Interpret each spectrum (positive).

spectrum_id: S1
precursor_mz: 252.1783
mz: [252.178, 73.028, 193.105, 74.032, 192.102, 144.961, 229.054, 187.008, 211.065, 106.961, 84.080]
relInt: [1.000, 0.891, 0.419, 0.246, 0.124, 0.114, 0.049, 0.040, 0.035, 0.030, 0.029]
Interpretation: Tentative composition C14H23N2O2+. What was isolated is the M+1 isotope of that ion. tR 3.4 min.

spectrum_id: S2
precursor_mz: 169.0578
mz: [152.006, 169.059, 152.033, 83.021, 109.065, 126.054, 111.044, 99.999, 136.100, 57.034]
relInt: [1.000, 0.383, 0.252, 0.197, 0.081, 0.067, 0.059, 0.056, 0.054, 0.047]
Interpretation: Composition C5H10N2NaO3+; not identified further. Another ion of the same compound would help confirm this. tR 3.4 min.

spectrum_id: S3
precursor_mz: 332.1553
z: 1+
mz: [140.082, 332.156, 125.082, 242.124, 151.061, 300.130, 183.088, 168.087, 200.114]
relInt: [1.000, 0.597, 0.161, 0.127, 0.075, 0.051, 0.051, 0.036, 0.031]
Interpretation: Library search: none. Formula candidates: C12H22N5O6+ (score 0.41, explains 100%). Small ions: 151.061 C6H7N4O+, 140.082 C6H10N3O+, 125.082 C5H9N4+. tR 3.3 min.

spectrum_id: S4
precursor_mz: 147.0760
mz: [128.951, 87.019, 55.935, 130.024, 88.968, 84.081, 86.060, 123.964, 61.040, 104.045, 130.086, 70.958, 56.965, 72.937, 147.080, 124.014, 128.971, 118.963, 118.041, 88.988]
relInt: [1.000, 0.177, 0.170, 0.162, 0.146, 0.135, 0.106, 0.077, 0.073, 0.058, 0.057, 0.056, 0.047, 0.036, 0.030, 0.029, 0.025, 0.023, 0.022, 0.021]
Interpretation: Composition C5H11N2O3+; not identified further. This scan alone may not settle the call. Much of the strong signal is not assigned to this ion. tR 3.4 min.

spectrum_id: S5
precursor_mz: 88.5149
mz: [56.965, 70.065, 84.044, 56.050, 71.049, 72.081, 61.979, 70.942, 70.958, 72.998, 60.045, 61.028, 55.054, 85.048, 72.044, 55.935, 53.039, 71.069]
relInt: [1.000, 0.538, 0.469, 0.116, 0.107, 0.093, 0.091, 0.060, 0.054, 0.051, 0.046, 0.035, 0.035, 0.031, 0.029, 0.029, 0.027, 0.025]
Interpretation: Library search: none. No formula scored well. tR 3.3 min.

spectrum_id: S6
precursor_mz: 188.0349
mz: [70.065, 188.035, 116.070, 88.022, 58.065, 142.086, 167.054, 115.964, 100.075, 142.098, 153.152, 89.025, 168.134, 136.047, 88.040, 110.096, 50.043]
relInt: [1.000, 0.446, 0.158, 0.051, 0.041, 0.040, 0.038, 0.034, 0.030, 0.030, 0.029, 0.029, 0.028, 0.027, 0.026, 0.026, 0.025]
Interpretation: Ion C5H11NNaO3S+, likely [M+Na]+ of C5H11NO3S; structure open. Another ion of the same compound would help confirm this. tR 3.5 min.
Annotated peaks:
188.035 = precursor
116.070 = C5H10NO2+ (loss of HNaOS)
88.022 = C3H6NS+
70.065 = C4H8N+
58.065 = C3H8N+

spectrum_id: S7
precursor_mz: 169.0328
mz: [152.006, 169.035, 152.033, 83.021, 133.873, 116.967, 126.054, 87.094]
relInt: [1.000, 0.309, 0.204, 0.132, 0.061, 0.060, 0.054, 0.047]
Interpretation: Tentatively Triuret, NC(=O)NC(=O)NC(N)=O (C3H6N4O3, [M+Na]+). tR 3.5 min.
Annotated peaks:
169.035 = precursor
152.006 = C3H3N3NaO3+ (loss of NH3)
Possible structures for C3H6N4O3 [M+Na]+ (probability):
Triuret, NC(=O)NC(=O)NC(N)=O 53%
none of these 47%

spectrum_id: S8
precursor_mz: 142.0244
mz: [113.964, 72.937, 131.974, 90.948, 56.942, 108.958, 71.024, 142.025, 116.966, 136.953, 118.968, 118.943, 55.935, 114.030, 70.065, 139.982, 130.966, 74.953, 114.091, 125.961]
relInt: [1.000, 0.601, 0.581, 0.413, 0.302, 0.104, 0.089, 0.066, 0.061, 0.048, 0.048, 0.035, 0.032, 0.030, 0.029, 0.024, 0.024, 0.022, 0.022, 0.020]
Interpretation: Reads as inorganic or metal-containing ion. tR 3.4 min.

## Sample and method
Organism: Homo sapiens
Preparation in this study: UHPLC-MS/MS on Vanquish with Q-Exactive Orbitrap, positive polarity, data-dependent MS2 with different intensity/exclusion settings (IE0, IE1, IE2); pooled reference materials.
Material: cord serum
Method: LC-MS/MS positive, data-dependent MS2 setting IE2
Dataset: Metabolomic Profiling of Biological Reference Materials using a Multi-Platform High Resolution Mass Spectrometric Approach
